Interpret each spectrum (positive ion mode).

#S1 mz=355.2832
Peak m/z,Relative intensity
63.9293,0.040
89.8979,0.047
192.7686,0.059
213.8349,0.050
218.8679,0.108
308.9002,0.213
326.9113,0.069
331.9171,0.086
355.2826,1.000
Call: Ion formula C19H40NaO4+; adduct and structure open. Another ion of the same compound would help confirm this. tR 5.5 min.

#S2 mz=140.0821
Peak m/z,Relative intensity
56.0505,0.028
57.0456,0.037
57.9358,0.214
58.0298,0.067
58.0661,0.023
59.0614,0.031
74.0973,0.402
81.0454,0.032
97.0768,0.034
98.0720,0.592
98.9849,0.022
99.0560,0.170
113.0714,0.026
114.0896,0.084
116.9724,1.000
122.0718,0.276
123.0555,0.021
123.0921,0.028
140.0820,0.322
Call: Ion C6H10N3O+, likely [M+H]+ of C6H9N3O; structure open. tR 5.5 min.

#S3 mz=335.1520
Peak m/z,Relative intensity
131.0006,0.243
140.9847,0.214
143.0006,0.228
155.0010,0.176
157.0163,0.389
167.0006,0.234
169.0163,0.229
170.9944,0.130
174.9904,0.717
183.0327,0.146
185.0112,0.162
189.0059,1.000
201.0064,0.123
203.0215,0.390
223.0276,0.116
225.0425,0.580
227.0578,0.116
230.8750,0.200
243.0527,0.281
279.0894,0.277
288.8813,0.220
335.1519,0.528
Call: Reads as nickel adduct ion (NiC18H29O2+). tR 5.5 min.

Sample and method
MS platform: Orbitrap
Run type: pooled QC
Repository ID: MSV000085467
